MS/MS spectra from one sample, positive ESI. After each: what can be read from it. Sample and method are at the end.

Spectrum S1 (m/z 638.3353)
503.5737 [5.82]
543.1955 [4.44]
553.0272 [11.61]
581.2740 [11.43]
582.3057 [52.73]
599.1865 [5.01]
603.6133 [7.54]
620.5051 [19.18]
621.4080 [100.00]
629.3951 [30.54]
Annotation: Best ion formula, uncertain: C33H54NO7P2+. This ion alone may not settle the call. Much of the strong signal is not assigned to this ion. Retention time: 739 s.

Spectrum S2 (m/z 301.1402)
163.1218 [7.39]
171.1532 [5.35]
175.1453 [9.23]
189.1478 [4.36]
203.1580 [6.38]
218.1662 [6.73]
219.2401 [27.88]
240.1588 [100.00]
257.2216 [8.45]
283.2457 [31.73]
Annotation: Best ion formula, uncertain: C16H22NaO4+. This scan alone may not settle the call. Retention time: 740 s.

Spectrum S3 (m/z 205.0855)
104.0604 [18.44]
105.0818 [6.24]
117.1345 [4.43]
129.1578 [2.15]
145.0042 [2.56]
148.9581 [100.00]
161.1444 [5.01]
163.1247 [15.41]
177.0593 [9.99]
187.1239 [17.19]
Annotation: Ion formula C12H13O3+; adduct and structure open. This scan alone may not settle the call. Much of the strong signal is not assigned to this ion. Retention time: 741 s.

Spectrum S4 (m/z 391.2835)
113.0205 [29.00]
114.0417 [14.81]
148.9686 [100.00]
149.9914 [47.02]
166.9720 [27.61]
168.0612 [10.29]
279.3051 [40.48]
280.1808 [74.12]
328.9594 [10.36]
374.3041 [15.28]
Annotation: Best ion formula, uncertain: C24H39O4+. This scan alone may not settle the call. Much of the strong signal is not assigned to this ion. Retention time: 755 s.

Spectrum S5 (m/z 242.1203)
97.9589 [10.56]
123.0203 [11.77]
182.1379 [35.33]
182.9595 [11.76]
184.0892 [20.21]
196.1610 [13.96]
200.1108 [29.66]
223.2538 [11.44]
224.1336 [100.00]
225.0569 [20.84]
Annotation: Best ion formula, uncertain: C12H20NO2S+. This scan alone may not settle the call. Much of the strong signal is not assigned to this ion. Retention time: 759 s.

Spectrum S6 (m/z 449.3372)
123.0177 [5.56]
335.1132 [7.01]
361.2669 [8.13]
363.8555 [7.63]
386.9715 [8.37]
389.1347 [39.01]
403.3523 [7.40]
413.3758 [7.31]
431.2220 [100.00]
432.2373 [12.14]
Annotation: Best ion formula, uncertain: C26H45N2O4+. This scan alone may not settle the call. Much of the strong signal is not assigned to this ion. Retention time: 760 s.

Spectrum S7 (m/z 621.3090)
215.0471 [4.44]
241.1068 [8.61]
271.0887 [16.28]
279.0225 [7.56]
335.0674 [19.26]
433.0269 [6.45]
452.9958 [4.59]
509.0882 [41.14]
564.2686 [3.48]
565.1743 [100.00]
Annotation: Ion formula C33H51O7P2+; adduct and structure open. This scan alone may not settle the call. Much of the strong signal is not assigned to this ion. Retention time: 764 s.

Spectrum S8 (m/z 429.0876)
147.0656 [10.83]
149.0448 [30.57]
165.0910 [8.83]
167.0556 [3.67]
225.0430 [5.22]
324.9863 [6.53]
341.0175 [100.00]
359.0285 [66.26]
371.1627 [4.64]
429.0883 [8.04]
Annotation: Likely siloxane background ion. Retention time: 768 s.

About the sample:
Sample origin: Homo sapiens
Instrument: LTQ Velos ETD
Clinical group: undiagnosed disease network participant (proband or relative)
Method: LC-MS/MS lipidomics positive mode
Material: blood plasma
Data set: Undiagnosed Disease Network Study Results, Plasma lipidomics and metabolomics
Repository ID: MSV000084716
